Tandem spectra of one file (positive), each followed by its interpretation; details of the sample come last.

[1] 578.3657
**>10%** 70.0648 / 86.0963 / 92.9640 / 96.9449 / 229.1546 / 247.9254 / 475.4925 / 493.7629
By mass alone: 86.0963 C5H12N+, 70.0648 C4H8N+. Commonly read as 86.0963 (leucine or isoleucine immonium), 70.0648 (proline immonium), though other structures fit. Retention 3.0 min. Energy setting: 50.

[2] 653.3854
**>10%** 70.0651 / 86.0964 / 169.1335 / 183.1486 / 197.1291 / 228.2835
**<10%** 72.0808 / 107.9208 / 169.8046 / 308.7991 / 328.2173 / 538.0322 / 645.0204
By mass alone: 169.1335 C9H17N2O+, 86.0964 C5H12N+, 72.0808 C4H10N+, 70.0651 C4H8N+. Commonly read as 70.0651 (proline immonium), though other structures fit. Retention 2.8 min. Energy setting: 50.

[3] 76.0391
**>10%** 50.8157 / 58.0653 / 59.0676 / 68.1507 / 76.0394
Tentative composition C2H6NO2+. Much of the strong signal is not assigned to this ion. Retention 2.6 min. Energy setting: 50.

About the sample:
Species: Escherichia coli
Acquired on: Thermo Orbitrap Exploris 240
Sample: material: culture supernatant; strain: clinical isolate; treatment: untreated growth control; time: 2 h; timepoint: 2h; sample source: E coli bacteria medium supernatant
Study: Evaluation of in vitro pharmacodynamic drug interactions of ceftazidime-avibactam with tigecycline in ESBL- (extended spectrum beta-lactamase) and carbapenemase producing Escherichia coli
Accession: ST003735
